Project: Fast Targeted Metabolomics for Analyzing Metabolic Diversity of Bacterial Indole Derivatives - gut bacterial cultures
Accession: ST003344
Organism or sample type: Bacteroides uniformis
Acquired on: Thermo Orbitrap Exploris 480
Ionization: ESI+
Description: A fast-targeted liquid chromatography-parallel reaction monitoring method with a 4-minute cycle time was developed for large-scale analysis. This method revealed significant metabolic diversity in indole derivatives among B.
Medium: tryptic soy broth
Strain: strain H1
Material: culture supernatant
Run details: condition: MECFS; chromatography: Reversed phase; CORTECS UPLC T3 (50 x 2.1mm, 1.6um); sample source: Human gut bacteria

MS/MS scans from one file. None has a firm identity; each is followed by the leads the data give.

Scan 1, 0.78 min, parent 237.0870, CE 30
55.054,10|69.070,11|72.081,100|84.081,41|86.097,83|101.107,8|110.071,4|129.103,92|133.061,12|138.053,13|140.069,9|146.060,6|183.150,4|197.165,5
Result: Ion formula C11H13N2O4+; adduct and structure open. This scan alone may not settle the call.

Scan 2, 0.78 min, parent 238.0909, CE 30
70.065,24 (C4H8N+ (C5H4N4O3 lost))|72.081,11|84.081,8 (C5H10N+ (C4H2N4O3 lost))|86.097,14|87.100,4|113.071,3|125.071,5 (C6H9N2O+ (C3H3N3O2 lost))|129.103,9|167.118,13|192.089,100 (C8H10N5O+ (CH2O2 lost))|195.113,22|220.084,13 (C9H10N5O2+ (H2O lost))|238.094,100 (C9H12N5O3+ (precursor))
Result: C9H12N5O3+; most likely C9H11N5O3 as [M+H]+. No structure assigned.
Possible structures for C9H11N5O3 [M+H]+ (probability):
- 23% Sepiapterin, CC(O)C(=O)C1=Nc2c([nH]c(N)nc2=O)NC1
- 77% something else

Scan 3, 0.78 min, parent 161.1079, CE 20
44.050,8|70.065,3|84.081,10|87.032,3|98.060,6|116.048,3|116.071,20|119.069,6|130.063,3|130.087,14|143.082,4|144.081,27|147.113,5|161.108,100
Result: C10H13N2+; most likely C10H12N2 as [M+H]+. No structure assigned.
